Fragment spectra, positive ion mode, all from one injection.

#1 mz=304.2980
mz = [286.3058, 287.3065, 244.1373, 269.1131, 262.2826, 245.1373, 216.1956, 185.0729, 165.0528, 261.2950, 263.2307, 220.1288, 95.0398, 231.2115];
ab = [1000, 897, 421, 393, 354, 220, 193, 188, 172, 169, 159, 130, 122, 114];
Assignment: Tentative composition C21H38N+. Some main peaks are unassigned, so the spectrum may be mixed. RT = 44.2 min

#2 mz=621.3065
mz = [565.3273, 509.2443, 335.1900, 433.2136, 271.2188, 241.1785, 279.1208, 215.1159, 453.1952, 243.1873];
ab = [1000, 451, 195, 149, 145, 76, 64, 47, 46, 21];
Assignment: Ion formula C33H51O7P2+; adduct and structure open. This scan alone may not settle the call. RT = 37.9 min

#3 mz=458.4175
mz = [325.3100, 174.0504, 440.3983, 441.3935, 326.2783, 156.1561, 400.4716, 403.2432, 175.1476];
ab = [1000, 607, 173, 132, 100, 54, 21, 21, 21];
ann = ["C21H41O2+", "", "", "C27H53O4+ (loss of NH3)", "", "", "", "", ""]
Assignment: Tentative composition C27H56NO4+. Estimated probability 0.81. RT = 44.3 min

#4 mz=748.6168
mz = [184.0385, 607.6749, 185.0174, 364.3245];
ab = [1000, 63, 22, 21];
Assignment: Tentative composition C42H87NO7P+. Another ion of the same compound would help confirm this. RT = 61.7 min

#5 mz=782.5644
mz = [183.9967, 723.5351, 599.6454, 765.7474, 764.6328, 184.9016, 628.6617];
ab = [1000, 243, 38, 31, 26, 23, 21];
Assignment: Tentative composition C44H81NO8P+. Some main peaks are unassigned, so the spectrum may be mixed. RT = 51.1 min

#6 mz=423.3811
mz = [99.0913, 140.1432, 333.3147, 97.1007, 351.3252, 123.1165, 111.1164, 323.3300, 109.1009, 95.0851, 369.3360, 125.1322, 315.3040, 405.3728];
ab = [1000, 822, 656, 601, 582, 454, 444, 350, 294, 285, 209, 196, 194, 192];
ann = ["", "", "C23H41O+ (loss of C4H10O2)", "C7H13+", "C23H43O2+ (loss of C4H8O)", "C9H15+", "C8H15+", "C22H43O+", "C8H13+", "C7H11+", "C23H45O3+ (loss of C4H6)", "C9H17+", "", "C27H49O2+ (loss of H2O)"]
Assignment: Tentative composition C27H51O3+. Estimated probability 0.81. RT = 33.0 min

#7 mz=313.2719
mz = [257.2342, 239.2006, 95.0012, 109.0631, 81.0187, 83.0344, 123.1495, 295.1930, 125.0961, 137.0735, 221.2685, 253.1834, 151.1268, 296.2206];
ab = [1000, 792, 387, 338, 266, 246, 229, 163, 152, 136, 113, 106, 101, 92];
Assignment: Tentative composition C19H37O3+. Some main peaks are unassigned, so the spectrum may be mixed. RT = 61.5 min

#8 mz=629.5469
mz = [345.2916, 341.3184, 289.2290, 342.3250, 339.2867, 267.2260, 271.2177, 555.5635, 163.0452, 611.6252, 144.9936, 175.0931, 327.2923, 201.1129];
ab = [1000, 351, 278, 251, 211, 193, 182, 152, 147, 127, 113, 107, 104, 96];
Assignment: Tentative composition C41H73O4+. RT = 51.5 min

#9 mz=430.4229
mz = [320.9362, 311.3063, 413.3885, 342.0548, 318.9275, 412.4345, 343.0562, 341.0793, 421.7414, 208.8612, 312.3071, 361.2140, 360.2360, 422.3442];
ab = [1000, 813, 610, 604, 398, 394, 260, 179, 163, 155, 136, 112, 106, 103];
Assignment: Tentative composition C26H56NO3+. Some main peaks are unassigned, so the spectrum may be mixed. RT = 54.6 min

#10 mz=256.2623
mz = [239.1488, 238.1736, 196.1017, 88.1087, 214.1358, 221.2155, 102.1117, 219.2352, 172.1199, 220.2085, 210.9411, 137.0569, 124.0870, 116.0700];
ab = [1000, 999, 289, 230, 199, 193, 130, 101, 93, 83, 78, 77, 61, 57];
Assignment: Unknown. RT = 54.4 min

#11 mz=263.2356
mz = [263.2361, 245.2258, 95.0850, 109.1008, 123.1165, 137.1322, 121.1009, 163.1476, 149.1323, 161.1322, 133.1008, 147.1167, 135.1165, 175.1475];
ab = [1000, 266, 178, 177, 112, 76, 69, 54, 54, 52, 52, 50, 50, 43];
ann = ["C18H31O+ (precursor)", "C18H29+ (loss of H2O)", "C7H11+", "C8H13+", "C9H15+", "C10H17+", "C9H13+", "C12H19+", "C11H17+", "C12H17+", "C10H13+", "C11H15+", "C10H15+", "C13H19+ (loss of C5H12O)"]
Assignment: Ion formula C18H31O+; adduct and structure open. Likely class: Fatty Acyls. Estimated probability 1.00. RT = 38.7 min

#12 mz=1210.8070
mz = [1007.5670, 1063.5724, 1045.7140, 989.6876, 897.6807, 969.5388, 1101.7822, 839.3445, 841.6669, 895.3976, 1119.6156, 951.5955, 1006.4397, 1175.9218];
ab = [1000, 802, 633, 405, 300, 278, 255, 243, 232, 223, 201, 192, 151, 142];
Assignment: C61H109N11NaO12+; most likely C61H109N11O12 as [M+Na]+. No structure assigned. Some main peaks are unassigned, so the spectrum may be mixed. RT = 52.9 min

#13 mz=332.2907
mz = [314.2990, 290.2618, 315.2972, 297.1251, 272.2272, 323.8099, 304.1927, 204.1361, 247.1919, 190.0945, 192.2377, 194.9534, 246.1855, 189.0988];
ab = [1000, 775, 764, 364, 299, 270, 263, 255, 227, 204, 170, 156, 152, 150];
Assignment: Ion formula C20H39NNaO+; adduct and structure open. Another ion of the same compound would help confirm this. RT = 31.9 min

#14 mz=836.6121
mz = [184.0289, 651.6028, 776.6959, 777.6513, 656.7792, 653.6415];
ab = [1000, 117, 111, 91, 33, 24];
ann = ["C8H9O3P+•", "", "", "", "", ""]
Assignment: Tentative composition C48H87NO8P+. Estimated probability 0.51. RT = 56.9 min

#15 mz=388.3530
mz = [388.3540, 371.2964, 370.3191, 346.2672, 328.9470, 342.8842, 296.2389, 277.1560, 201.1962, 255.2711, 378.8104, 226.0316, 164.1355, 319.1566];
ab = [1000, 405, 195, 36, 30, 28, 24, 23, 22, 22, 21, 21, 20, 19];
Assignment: Ion formula C24H47NNaO+; adduct and structure open. Another ion of the same compound would help confirm this. RT = 46.8 min

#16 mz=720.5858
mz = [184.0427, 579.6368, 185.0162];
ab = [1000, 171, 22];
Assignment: Tentative composition C40H83NO7P+. Likely class: Glycerophospholipids. Estimated probability 0.68. RT = 58.3 min

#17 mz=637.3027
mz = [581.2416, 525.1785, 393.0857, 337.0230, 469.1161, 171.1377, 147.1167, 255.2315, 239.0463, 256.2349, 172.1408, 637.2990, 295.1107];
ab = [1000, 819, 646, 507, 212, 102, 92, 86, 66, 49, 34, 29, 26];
ann = ["C29H43O8P2+ (loss of C4H8)", "C25H35O8P2+", "C15H23O8P2+", "C11H15O8P2+", "C21H27O8P2+", "C10H19O2+", "C11H15+", "C16H31O2+", "C11H12O4P+", "", "", "C33H51O8P2+ (precursor)", ""]
Assignment: Tentative composition C33H51O8P2+. Estimated probability 0.58. RT = 34.5 min.
Possible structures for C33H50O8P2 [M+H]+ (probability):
  CC(C)(C)c1ccc(OP2(=O)OCC3(CO2)COP(=O)(Oc2ccc(C(C)(C)C)cc2C(C)(C)C)OC3)c(C(C)(C)C)c1 28%
  something else 72%

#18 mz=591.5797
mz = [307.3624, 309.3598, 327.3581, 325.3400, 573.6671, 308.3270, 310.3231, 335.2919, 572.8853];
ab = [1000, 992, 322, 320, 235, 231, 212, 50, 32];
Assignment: Ion formula C38H75N2O2+; adduct and structure open. This scan alone may not settle the call. Some main peaks are unassigned, so the spectrum may be mixed. RT = 61.0 min

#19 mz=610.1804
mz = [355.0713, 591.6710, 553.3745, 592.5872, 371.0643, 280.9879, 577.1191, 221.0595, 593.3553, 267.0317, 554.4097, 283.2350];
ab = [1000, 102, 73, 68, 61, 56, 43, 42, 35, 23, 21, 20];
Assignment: Likely siloxane background ion. This scan alone may not settle the call. Estimated probability 0.93. RT = 60.1 min

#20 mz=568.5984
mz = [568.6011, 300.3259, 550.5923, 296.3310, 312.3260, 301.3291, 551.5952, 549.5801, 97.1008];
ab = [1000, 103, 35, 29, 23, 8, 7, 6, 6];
ann = ["C37H78NO2+ (precursor)", "C19H42NO+", "C37H76NO+ (loss of H2O)", "C20H42N+", "C20H42NO+", "", "", "", "C7H13+"]
Assignment: C37H78NO2+; most likely C37H77NO2 as [M+H]+. No structure assigned. Estimated probability 0.79. RT = 59.5 min

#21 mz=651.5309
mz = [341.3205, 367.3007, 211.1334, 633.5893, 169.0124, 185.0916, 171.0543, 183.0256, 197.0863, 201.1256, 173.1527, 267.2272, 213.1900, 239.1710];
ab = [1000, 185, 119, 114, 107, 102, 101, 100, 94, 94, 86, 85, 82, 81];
ann = ["C25H41+", "", "C12H19O3+", "", "", "", "", "", "", "", "C10H21O2+", "", "", ""]
Assignment: Tentative composition C43H71O4+. Estimated probability 0.68. RT = 49.5 min

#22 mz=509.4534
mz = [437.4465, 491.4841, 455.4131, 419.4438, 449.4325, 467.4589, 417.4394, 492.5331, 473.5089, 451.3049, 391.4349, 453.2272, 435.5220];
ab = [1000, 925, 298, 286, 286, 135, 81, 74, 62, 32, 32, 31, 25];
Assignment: Tentative composition C32H61O4+. This scan alone may not settle the call. Some main peaks are unassigned, so the spectrum may be mixed. RT = 51.4 min

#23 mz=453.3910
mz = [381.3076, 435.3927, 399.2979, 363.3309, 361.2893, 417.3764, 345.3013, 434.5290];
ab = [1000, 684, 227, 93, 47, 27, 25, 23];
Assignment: Tentative composition C28H53O4+. This scan alone may not settle the call. Some main peaks are unassigned, so the spectrum may be mixed. RT = 54.3 min

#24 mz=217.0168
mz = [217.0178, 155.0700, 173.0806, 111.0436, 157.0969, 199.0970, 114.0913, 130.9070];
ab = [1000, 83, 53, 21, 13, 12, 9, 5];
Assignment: Unknown. RT = 49.1 min

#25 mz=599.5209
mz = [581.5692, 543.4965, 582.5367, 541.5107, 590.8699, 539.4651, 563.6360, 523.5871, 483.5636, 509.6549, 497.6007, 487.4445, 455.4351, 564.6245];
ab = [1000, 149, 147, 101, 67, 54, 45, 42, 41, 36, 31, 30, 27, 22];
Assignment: Likely inorganic or metal-containing ion. Estimated probability 0.65. RT = 51.4 min

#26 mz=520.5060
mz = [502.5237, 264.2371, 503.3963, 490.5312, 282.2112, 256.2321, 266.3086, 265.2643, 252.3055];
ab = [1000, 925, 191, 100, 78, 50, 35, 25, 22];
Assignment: Ion formula C34H66NO2+; adduct and structure open. This scan alone may not settle the call. Some main peaks are unassigned, so the spectrum may be mixed. RT = 52.6 min

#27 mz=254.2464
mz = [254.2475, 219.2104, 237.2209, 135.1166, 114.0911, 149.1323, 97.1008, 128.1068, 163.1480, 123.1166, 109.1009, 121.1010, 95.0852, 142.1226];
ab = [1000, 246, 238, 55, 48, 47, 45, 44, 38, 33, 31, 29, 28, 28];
ann = ["C16H32NO+ (precursor)", "C16H27+ (loss of H2O + NH3)", "C16H29O+ (loss of NH3)", "C10H15+", "C6H12NO+", "", "C7H13+", "C7H14NO+", "", "C9H15+", "C8H13+", "C9H13+", "C7H11+", "C8H16NO+"]
Assignment: Tentatively the lipid FA 16:1 amide (C16H31NO, [M+H]+). Estimated probability 0.57. RT = 48.6 min

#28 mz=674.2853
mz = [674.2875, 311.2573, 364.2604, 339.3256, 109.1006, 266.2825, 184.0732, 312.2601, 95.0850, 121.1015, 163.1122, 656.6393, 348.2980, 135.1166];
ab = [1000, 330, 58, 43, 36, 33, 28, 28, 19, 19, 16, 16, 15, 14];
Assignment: By mass alone: 121.1015 C9H13+, 109.1006 C8H13+, 95.0850 C7H11+. RT = 56.6 min

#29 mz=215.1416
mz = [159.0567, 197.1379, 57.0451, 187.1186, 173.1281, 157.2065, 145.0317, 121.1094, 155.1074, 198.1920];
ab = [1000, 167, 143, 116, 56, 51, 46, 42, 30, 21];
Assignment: No confident match or formula. RT = 37.4 min

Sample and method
Sample origin: Homo sapiens
MS platform: LTQ Orbitrap Velos
Sample: method: lipidomics, positive mode; material: Calu-3 2B4 cells; time: 18 hours; treatment: MERS-CoV delta35 mutant infection
Study: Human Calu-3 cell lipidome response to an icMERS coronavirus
